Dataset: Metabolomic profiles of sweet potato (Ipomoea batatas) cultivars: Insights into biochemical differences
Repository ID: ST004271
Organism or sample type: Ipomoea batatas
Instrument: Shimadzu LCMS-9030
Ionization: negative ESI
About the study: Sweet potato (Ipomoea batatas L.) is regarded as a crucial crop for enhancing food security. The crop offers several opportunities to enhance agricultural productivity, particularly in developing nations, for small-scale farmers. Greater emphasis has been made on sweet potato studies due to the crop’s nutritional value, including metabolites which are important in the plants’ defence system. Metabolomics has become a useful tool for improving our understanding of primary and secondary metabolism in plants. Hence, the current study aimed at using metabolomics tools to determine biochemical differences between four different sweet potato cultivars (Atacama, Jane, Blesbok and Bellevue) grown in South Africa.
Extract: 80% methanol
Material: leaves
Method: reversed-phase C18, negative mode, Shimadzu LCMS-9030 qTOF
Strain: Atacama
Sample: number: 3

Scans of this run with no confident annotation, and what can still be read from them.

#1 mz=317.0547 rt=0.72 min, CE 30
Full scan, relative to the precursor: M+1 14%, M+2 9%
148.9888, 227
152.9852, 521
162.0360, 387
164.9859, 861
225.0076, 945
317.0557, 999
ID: Main product ions: 225.0076 C6H9O7S-, 164.9859 C4H5O5S-. Ion C9H17O10S-, likely [M-H]- of C9H18O10S; structure open.
Possible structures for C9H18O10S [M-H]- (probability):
  O=S(=O)(O)CC1OC(OCC(O)CO)C(O)C(O)C1O 35%
  O=S(=O)(O)CC1OC(OC(CO)CO)C(O)C(O)C1O 25%
  none of these 40%

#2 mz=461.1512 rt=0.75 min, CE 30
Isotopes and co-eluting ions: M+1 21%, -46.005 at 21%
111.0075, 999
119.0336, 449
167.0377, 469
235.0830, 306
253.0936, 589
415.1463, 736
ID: Composition C16H29O15-; not identified further. This scan alone may not settle the call.

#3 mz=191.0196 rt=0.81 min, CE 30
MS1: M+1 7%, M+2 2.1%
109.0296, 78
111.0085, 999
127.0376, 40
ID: Tentatively Citric acid, O=C(O)CC(O)(CC(=O)O)C(=O)O or a related isomer (C6H8O7, [M-H]-).
Possible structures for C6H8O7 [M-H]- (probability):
  Citric acid, O=C(O)CC(O)(CC(=O)O)C(=O)O 48%
  Glucaro-1,4-lactone, O=C1OC(C(O)C(=O)O)C(O)C1O 6%
  none of these 46%

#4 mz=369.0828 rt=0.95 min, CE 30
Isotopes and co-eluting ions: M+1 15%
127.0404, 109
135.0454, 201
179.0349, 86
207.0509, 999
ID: Ion C16H17O10-, likely [M-H]- of C16H18O10; structure open.
Possible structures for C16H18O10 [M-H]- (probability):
  O=C(C=Cc1ccc(O)c(O)c1)OC1CC(O)(C(=O)O)C(O)C(O)C1O 21%
  O=C(C=Cc1ccc(O)c(O)c1)OC1C(O)C(O)CC(O)(C(=O)O)C1O (in silico) 9%
  none of these 70%

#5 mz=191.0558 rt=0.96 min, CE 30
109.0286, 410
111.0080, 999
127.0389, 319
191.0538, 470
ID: Ion C7H11O6-, likely [M-H]- of C7H12O6; structure open. This scan alone may not settle the call. The spectrum may be mixed.
Possible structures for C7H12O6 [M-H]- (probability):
  Quinic acid, O=C(O)C1(O)CC(O)C(O)C(O)C1 44%
  1,2,2,3-tetrahydroxycyclohexane-1-carboxylic acid, O=C(O)C1(O)CCCC(O)C1(O)O 4%
  none of these 52%

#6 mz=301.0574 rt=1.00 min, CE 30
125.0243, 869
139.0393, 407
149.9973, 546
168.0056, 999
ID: Tentative composition C12H13O9-. This scan alone may not settle the call.

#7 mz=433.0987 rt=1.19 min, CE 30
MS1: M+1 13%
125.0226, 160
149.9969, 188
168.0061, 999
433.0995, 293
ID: Tentative composition C17H21O13-.

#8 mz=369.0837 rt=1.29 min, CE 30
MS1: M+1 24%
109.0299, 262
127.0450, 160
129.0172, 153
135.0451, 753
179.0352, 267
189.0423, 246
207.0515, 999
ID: Main product ions: 207.0515 C7H11O7-, 135.0451 C8H7O2-. Tentative composition C16H17O10-.

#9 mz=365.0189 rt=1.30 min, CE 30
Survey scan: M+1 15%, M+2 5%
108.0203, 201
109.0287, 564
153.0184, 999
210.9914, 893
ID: Composition C12H13O11S-; not identified further. This scan alone may not settle the call.

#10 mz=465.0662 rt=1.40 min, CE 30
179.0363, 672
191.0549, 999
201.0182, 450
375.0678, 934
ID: Tentative composition C18H16F3O11-. Another ion of the same compound would help confirm this.

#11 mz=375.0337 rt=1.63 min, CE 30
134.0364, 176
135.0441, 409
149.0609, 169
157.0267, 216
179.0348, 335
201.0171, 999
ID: Formula candidates: C11H12N4O9P- (score 0.08, explains 95%). The spectrum may be mixed.

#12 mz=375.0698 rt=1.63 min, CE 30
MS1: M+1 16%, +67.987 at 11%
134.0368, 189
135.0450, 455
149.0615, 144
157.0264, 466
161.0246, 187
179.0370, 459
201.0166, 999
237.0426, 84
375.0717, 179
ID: Likely Chlorogenic Acid, O=C(C=Cc1ccc(O)c(O)c1)OC1CC(O)(C(=O)O)CC(O)C1O or a close isomer (C16H18O9, [M+Na-2H]-). Class: Cinnamic acids and derivatives. Another ion of the same compound would help confirm this.

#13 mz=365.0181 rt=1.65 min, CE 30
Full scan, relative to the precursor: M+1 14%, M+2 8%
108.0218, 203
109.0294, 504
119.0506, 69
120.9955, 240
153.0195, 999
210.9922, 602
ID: Composition C12H13O11S-; not identified further. This scan alone may not settle the call.

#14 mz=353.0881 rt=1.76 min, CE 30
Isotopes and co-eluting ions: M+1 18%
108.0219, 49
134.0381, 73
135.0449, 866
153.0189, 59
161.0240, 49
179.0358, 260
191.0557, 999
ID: Likely Chlorogenic Acid, O=C(C=Cc1ccc(O)c(O)c1)OC1CC(O)(C(=O)O)CC(O)C1O (C16H18O9, [M-H]-).
Possible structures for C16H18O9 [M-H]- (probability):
  Chlorogenic Acid, O=C(C=Cc1ccc(O)c(O)c1)OC1CC(O)(C(=O)O)CC(O)C1O 86%
  Cryptochlorogenic acid, O=C(C=Cc1ccc(O)c(O)c1)OC1C(O)CC(O)(C(=O)O)CC1O 4%
  none of these 10%

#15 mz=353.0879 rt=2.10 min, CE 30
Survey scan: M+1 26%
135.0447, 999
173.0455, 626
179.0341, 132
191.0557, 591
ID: Likely Chlorogenic Acid, O=C(C=Cc1ccc(O)c(O)c1)OC1CC(O)(C(=O)O)CC(O)C1O (C16H18O9, [M-H]-).
Possible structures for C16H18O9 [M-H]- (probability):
  Chlorogenic Acid, O=C(C=Cc1ccc(O)c(O)c1)OC1CC(O)(C(=O)O)CC(O)C1O 84%
  Cryptochlorogenic acid, O=C(C=Cc1ccc(O)c(O)c1)OC1C(O)CC(O)(C(=O)O)CC1O 4%
  none of these 12%

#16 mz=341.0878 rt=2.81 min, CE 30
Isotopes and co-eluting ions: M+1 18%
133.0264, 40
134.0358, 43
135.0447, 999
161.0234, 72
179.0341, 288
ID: Peaks explained: 179.0341 C9H7O4-, 135.0447 C8H7O2-. Likely Caffeic acid 3-glucoside, O=C(O)C=Cc1ccc(O)c(OC2OC(CO)C(O)C(O)C2O)c1 or a close isomer (C15H18O9, [M-H]-).
Possible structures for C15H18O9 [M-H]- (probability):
  Glucocaffeic acid, O=C(O)C=Cc1ccc(OC2OC(CO)C(O)C(O)C2O)c(O)c1 10%
  Caffeic acid hexoside, O=C(C=Cc1ccc(O)c(O)c1)OC1OC(CO)C(O)C(O)C1O 10%
  Caffeic acid 3-glucoside, O=C(O)C=Cc1ccc(O)c(OC2OC(CO)C(O)C(O)C2O)c1 6%
  none of these 74%
